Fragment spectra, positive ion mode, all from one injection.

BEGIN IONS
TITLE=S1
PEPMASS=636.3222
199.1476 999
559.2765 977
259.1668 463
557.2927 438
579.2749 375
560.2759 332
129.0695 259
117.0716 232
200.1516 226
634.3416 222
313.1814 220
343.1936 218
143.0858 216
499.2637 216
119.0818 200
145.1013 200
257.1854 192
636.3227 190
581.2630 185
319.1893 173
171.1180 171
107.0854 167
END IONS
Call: Fragments with one fitting formula: 145.1013 C11H13+, 143.0858 C11H11+, 129.0695 C10H9+, 107.0854 C8H11+. No confident formula. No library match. RT 5.3 min.

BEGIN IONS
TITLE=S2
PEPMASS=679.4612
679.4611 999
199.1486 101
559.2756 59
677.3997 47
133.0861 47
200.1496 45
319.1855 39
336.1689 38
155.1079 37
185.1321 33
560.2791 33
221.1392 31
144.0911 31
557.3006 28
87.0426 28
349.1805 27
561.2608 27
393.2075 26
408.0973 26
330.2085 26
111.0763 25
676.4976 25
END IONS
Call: Ion formula probably C33H68NaO12+. Another ion of the same compound would help confirm this. RT 5.3 min.

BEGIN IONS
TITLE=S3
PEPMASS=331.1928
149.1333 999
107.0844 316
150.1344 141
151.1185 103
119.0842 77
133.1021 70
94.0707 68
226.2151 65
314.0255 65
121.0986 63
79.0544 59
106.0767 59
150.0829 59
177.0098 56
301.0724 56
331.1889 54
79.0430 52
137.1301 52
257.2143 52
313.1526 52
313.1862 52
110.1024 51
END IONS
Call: Ion formula probably C17H31O4S+. A better scan would help confirm this. RT 5.3 min.

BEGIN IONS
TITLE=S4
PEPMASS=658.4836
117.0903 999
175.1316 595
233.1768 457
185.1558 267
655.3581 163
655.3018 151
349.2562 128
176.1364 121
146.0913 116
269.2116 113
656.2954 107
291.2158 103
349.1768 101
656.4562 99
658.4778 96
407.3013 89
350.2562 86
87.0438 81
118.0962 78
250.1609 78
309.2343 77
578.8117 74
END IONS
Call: Fragments with one fitting formula: 146.0913 C5H12N3O2+, 87.0438 C4H7O2+. No confident formula. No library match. RT 5.3 min.

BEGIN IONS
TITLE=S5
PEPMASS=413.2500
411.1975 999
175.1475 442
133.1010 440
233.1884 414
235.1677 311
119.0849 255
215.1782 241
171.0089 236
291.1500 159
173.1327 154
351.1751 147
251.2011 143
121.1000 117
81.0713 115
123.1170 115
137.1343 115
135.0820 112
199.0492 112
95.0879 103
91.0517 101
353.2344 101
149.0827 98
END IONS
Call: Fragments with one fitting formula: 173.1327 C13H17+, 123.1170 C9H15+, 119.0849 C9H11+. No confident formula. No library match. RT 5.3 min.

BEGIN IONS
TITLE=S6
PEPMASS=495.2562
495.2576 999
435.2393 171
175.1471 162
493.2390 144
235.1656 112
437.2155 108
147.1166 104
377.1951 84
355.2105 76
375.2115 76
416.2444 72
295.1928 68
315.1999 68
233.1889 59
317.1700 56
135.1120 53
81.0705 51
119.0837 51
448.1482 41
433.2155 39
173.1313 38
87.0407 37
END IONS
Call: Ion formula probably C24H40NaO9+. RT 5.3 min.
Peak formulas, by exact mass: m/z 81.0705 C6H9+; m/z 147.1166 C11H15+; m/z 173.1313 C13H17+; m/z 175.1471 C13H19+; m/z 233.1889 C16H25O+; m/z 235.1656 C13H24NaO2+; m/z 317.1700 C17H26NaO4+ loss of C7H14O5; m/z 375.2115 C20H32NaO5+ loss of C4H8O4; m/z 435.2393 C24H35O7+ loss of H5NaO2; m/z 495.2576 precursor

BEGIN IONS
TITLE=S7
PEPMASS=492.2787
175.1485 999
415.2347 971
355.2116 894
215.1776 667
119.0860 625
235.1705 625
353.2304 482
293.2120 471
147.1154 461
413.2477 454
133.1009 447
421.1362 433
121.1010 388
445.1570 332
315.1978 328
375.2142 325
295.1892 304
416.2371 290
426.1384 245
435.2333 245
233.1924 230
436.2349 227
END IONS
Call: The ion is C23H42NO10+. A better scan would help confirm this. RT 5.3 min.

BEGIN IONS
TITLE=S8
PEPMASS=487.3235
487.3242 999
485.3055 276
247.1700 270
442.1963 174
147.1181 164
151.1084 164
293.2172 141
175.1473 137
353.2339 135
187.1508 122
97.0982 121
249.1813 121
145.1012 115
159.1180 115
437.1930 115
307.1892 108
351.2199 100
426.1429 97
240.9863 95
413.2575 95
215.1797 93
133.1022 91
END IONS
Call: Fragments with one fitting formula: 145.1012 C11H13+. No confident formula. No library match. RT 5.3 min.

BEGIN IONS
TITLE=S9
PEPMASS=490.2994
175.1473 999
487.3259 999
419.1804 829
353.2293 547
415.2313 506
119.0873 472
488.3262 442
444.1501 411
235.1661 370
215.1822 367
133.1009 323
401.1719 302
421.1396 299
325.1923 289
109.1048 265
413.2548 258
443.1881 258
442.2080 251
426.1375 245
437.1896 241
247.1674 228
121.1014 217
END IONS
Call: Ion formula probably C24H44NO9+. A better scan would help confirm this. Much of the strong signal is not assigned to this ion. RT 5.3 min.

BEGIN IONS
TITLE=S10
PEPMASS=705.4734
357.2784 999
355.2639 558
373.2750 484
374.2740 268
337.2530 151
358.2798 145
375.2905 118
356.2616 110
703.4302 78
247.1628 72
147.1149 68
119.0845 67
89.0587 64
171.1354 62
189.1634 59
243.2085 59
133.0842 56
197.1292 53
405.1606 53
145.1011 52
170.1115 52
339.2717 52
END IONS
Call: Fragments with one fitting formula: 145.1011 C11H13+, 119.0845 C9H11+, 89.0587 C4H9O2+. No confident formula. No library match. RT 5.4 min.

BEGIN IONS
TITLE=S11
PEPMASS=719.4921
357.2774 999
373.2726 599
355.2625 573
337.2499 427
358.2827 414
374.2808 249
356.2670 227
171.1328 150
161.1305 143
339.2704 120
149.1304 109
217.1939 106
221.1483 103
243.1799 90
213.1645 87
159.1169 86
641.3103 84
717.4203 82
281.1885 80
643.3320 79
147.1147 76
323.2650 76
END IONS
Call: Ion formula probably C36H72NaO12+. Another ion of the same compound would help confirm this. RT 5.4 min.
Peak formulas, by exact mass: m/z 159.1169 C12H15+; m/z 213.1645 C16H21+; m/z 217.1939 C16H25+; m/z 355.2625 C24H35O2+; m/z 374.2808 C24H38O3+•

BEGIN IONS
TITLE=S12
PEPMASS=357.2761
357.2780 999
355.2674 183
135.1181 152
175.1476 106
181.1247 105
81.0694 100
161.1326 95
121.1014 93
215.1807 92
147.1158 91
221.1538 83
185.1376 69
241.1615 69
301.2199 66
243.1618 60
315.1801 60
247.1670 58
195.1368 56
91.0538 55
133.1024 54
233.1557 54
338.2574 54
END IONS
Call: Ion formula probably C22H38NaO2+. RT 5.4 min.

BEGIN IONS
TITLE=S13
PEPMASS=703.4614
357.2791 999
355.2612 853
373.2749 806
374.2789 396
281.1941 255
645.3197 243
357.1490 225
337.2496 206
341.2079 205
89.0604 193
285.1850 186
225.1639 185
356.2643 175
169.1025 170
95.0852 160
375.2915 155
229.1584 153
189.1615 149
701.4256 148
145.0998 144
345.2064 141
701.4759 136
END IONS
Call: Fragments with one fitting formula: 95.0852 C7H11+, 89.0604 C4H9O2+. Possible markers: 89.0604 (polyethylene glycol unit). No confident formula. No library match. RT 5.4 min.

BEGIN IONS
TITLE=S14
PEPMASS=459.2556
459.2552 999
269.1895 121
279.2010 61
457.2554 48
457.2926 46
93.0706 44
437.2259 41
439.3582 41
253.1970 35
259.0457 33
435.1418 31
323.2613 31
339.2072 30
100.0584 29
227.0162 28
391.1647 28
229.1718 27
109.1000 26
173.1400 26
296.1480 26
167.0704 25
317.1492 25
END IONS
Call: The ion is C21H40NaO9+. Another ion of the same compound would help confirm this. RT 5.4 min.

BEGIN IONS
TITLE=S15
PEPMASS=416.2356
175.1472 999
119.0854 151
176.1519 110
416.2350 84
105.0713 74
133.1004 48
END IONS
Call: [M+H]+ of C23H33N3O2S; best candidate, uncertain: Cc1cc(C(C)(C)C)cc(C)c1CN1CCN(c2ccc(S(N)(=O)=O)cc2)CC1. RT 5.4 min.
Ranked candidates for C23H33N3O2S [M+H]+: Cc1cc(C(C)(C)C)cc(C)c1CN1CCN(c2ccc(S(N)(=O)=O)cc2)CC1 (0.53); something else (0.47)
Peak formulas, by exact mass: m/z 119.0854 C9H11+; m/z 175.1472 C13H19+; m/z 416.2350 precursor

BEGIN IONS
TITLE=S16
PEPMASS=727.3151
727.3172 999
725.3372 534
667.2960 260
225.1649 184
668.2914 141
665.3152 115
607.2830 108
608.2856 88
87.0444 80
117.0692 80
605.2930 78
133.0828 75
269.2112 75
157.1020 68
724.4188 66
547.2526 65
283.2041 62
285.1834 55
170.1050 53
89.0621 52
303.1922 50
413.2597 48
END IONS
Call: Ion formula probably C33H52NaO16+. RT 5.4 min.

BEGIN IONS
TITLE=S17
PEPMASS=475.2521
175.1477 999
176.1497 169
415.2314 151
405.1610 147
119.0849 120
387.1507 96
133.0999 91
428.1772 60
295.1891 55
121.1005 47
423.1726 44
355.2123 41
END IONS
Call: Ion formula probably C23H39O10+. Another ion of the same compound would help confirm this. RT 5.4 min.
Peak formulas, by exact mass: m/z 119.0849 C9H11+; m/z 121.1005 C9H13+; m/z 175.1477 C13H19+; m/z 295.1891 C17H27O4+ loss of C6H12O6; m/z 355.2123 C19H31O6+ loss of C4H8O4; m/z 415.2314 C21H35O8+ loss of C2H4O2

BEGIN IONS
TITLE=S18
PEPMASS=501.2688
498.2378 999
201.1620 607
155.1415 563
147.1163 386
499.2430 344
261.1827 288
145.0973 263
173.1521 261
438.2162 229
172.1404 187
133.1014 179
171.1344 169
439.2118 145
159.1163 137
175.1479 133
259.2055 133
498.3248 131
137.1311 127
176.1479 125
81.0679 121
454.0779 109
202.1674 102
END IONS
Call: Ion formula probably C25H41O10+. A better scan would help confirm this. Much of the strong signal is not assigned to this ion. RT 5.5 min.

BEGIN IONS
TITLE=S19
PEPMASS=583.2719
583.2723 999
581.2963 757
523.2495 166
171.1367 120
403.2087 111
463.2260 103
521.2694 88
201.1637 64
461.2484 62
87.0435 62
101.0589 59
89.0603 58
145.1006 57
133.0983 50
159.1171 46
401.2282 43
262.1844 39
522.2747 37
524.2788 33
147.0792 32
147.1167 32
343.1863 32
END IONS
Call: Ion formula probably C27H44NaO12+. A better scan would help confirm this. RT 5.5 min.

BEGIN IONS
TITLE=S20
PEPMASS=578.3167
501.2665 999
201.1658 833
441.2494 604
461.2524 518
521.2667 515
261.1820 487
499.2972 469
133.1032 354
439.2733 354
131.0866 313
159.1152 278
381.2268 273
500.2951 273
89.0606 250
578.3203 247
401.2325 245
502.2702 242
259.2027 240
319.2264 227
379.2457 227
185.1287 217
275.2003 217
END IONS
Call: Ion formula probably C27H48NO12+. A better scan would help confirm this. RT 5.5 min.

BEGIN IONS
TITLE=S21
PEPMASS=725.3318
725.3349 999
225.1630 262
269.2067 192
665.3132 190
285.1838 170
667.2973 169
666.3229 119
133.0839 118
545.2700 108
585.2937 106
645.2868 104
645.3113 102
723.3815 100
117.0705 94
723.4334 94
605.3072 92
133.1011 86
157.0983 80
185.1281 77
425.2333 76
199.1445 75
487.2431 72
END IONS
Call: Ion formula probably C34H54NaO15+. A better scan would help confirm this. RT 5.5 min.
Peak formulas, by exact mass: m/z 117.0705 C9H9+; m/z 225.1630 C17H21+; m/z 269.2067 C14H30NaO3+; m/z 285.1838 C19H25O2+; m/z 545.2700 C28H42NaO9+ loss of C6H12O6; m/z 665.3132 C32H50NaO13+ loss of C2H4O2; m/z 725.3349 precursor

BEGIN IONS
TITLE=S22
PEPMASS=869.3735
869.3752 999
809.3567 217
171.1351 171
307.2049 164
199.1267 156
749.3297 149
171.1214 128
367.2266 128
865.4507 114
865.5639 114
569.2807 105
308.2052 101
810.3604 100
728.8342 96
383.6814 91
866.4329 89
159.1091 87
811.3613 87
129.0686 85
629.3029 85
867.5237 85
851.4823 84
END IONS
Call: Ion formula probably C40H62NaO19+. A better scan would help confirm this. RT 5.5 min.

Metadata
Organism or sample type: Homo sapiens
MS platform: maXis
Study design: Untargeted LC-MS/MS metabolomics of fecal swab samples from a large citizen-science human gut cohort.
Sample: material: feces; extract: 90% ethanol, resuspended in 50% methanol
Data set: AmericanGut3K dataset
Repository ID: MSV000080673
